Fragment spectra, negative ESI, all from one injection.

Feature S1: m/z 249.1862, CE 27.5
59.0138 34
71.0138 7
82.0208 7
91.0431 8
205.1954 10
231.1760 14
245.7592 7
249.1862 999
Likely formula C16H26O2 ([M-H]-, ion C16H25O2-). Likely class: Fatty Acyls.
Annotated peaks: 59.0138 = C2H3O2- (loss of C14H22) | 71.0138 = C3H3O2- (loss of C13H22) | 205.1954 = C15H25- (loss of CO2) | 231.1760 = C16H23O- (loss of H2O) | 249.1862 = C16H25O2- (precursor)

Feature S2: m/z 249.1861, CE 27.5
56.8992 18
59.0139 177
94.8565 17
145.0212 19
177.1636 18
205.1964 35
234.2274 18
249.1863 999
Likely the lipid FA 16:3 (C16H26O2, [M-H]-).
Annotated peaks: 59.0139 = C2H3O2- (loss of C14H22) | 205.1964 = C15H25- (loss of CO2) | 249.1863 = C16H25O2- (precursor)

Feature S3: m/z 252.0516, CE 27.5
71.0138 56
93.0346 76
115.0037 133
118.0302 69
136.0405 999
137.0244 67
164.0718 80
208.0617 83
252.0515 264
Likely N-Salicyloylaspartic acid, O=C(O)CC(NC(=O)c1ccccc1O)C(=O)O (C11H11NO6, [M-H]-).
Annotated peaks: 71.0138 = C3H3O2- (loss of C8H7NO4) | 93.0346 = C6H5O- from *c1ccccc1O | 115.0037 = C4H3O4- from *C(CC(=O)O)C(=O)O | 118.0302 = C7H4NO- (loss of C4H6O5) | 136.0405 = C7H6NO2- from *NC(=O)c1ccccc1O | 137.0244 = C7H5O3- (loss of C4H5NO3) | 164.0718 = C9H10NO2- (loss of C2O4) | 208.0617 = C10H10NO4- (loss of CO2) | 252.0515 = C11H10NO6- (precursor)
Chance of each structure for C11H11NO6 [M-H]-: N-Salicyloylaspartic acid, O=C(O)CC(NC(=O)c1ccccc1O)C(=O)O 74% | other 26%

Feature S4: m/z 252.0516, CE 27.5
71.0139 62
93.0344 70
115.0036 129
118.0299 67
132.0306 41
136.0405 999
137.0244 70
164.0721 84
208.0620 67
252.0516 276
Likely N-Salicyloylaspartic acid, O=C(O)CC(NC(=O)c1ccccc1O)C(=O)O (C11H11NO6, [M-H]-). Likely class: Carboxylic acids and derivatives.
Annotated peaks: 71.0139 = C3H3O2- (loss of C8H7NO4) | 93.0344 = C6H5O- from *c1ccccc1O | 115.0036 = C4H3O4- from *C(CC(=O)O)C(=O)O | 118.0299 = C7H4NO- (loss of C4H6O5) | 132.0306 = C4H6NO4- from *NC(CC(=O)O)C(=O)O | 136.0405 = C7H6NO2- from *NC(=O)c1ccccc1O | 137.0244 = C7H5O3- (loss of C4H5NO3) | 164.0721 = C9H10NO2- (loss of C2O4) | 208.0620 = C10H10NO4- (loss of CO2) | 252.0516 = C11H10NO6- (precursor)
Chance of each structure for C11H11NO6 [M-H]-: N-Salicyloylaspartic acid, O=C(O)CC(NC(=O)c1ccccc1O)C(=O)O 74% | other 26%

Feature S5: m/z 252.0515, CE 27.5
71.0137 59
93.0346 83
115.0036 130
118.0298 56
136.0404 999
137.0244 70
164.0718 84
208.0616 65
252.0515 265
Likely N-Salicyloylaspartic acid, O=C(O)CC(NC(=O)c1ccccc1O)C(=O)O (C11H11NO6, [M-H]-).
Annotated peaks: 71.0137 = C3H3O2- (loss of C8H7NO4) | 93.0346 = C6H5O- from *c1ccccc1O | 115.0036 = C4H3O4- from *C(CC(=O)O)C(=O)O | 118.0298 = C7H4NO- (loss of C4H6O5) | 136.0404 = C7H6NO2- from *NC(=O)c1ccccc1O | 137.0244 = C7H5O3- (loss of C4H5NO3) | 164.0718 = C9H10NO2- (loss of C2O4) | 208.0616 = C10H10NO4- (loss of CO2) | 252.0515 = C11H10NO6- (precursor)
Chance of each structure for C11H11NO6 [M-H]-: N-Salicyloylaspartic acid, O=C(O)CC(NC(=O)c1ccccc1O)C(=O)O 74% | other 26%

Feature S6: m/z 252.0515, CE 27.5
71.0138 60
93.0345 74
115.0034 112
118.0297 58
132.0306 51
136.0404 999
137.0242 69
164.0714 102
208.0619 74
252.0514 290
Likely N-Salicyloylaspartic acid, O=C(O)CC(NC(=O)c1ccccc1O)C(=O)O (C11H11NO6, [M-H]-).
Annotated peaks: 71.0138 = C3H3O2- (loss of C8H7NO4) | 93.0345 = C6H5O- from *c1ccccc1O | 115.0034 = C4H3O4- from *C(CC(=O)O)C(=O)O | 118.0297 = C7H4NO- (loss of C4H6O5) | 132.0306 = C4H6NO4- from *NC(CC(=O)O)C(=O)O | 136.0404 = C7H6NO2- from *NC(=O)c1ccccc1O | 137.0242 = C7H5O3- (loss of C4H5NO3) | 164.0714 = C9H10NO2- (loss of C2O4) | 208.0619 = C10H10NO4- (loss of CO2) | 252.0514 = C11H10NO6- (precursor)
Chance of each structure for C11H11NO6 [M-H]-: N-Salicyloylaspartic acid, O=C(O)CC(NC(=O)c1ccccc1O)C(=O)O 74% | other 26%

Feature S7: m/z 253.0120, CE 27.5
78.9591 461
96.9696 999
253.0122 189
[M-H]- of C7H11O8P; best candidate, uncertain: shikimate-3-phosphate, O=C(O)C1=CC(OP(=O)(O)O)C(O)C(O)C1.
Annotated peaks: 78.9591 = O3P- (loss of C7H10O5) | 96.9696 = H2O4P- (loss of C7H8O4) | 253.0122 = C7H10O8P- (precursor)
Chance of each structure for C7H11O8P [M-H]-: shikimate-3-phosphate, O=C(O)C1=CC(OP(=O)(O)O)C(O)C(O)C1 54% | O=C(O)CC1=CC(OP(=O)(O)O)C(O)C1O 6% | O=C(O)C=C1CC(O)C(O)C1OP(=O)(O)O 5% | other 35%

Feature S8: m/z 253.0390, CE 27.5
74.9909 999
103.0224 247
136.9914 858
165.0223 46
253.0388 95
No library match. Formula candidates: C8H13O7S- 0.88. The first would be C8H14O7S as [M-H]-. Assuming C8H13O7S-: fragment formulas: 165.0223 C5H9O4S-, 136.9914 C3H5O4S-, 103.0224 C4H7OS-, 74.9909 C2H3OS-.

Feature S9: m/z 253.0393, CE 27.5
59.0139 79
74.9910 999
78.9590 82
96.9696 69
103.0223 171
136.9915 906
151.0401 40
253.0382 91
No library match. Formula candidates: C8H13O7S- 0.13. By mass alone: 59.0139 C2H3O2-.

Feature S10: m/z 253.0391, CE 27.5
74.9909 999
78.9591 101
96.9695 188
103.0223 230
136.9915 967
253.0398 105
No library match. Formula candidates: C8H13O7S- 0.17.

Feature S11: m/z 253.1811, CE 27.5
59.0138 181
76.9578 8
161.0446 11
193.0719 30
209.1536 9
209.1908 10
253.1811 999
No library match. Formula candidates: C15H25O3- 0.72. The first would be C15H26O3 as [M-H]-. Assuming C15H25O3-: main product ions: 209.1908 C14H25O-, 59.0138 C2H3O2-.

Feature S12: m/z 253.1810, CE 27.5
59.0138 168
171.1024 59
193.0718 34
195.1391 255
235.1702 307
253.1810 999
Likely formula C15H26O3 ([M-H]-, ion C15H25O3-). Likely class: Fatty Acyls.
Annotated peaks: 59.0138 = C2H3O2- (loss of C13H22O) | 171.1024 = C9H15O3- (loss of C6H10) | 195.1391 = C12H19O2- (loss of C3H6O) | 235.1702 = C15H23O2- (loss of H2O) | 253.1810 = C15H25O3- (precursor)

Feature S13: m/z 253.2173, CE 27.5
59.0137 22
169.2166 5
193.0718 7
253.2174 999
Likely formula C16H30O2 ([M-H]-, ion C16H29O2-).
Annotated peaks: 59.0137 = C2H3O2- (loss of C14H26) | 253.2174 = C16H29O2- (precursor)
Chance of each structure for C16H30O2 [M-H]-: 11Z-Tetradecenyl acetate, CCC=CCCCCCCCCCCOC(C)=O 30% | 12-methyltridec-11-enyl acetate, CC(=O)OCCCCCCCCCCC=C(C)C 4% | other 66%

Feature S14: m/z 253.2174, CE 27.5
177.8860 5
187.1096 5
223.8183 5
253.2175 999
Composition C16H29O2-; not identified further.

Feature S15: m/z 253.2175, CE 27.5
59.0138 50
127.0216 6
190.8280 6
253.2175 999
Likely formula C16H30O2 ([M-H]-, ion C16H29O2-).
Annotated peaks: 59.0138 = C2H3O2- (loss of C14H26) | 253.2175 = C16H29O2- (precursor)
Chance of each structure for C16H30O2 [M-H]-: 11Z-Tetradecenyl acetate, CCC=CCCCCCCCCCCOC(C)=O 30% | 12-methyltridec-11-enyl acetate, CC(=O)OCCCCCCCCCCC=C(C)C 4% | other 66%

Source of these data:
Study organism: Coptis chinensis
Acquired on: Q Exactive
Dataset: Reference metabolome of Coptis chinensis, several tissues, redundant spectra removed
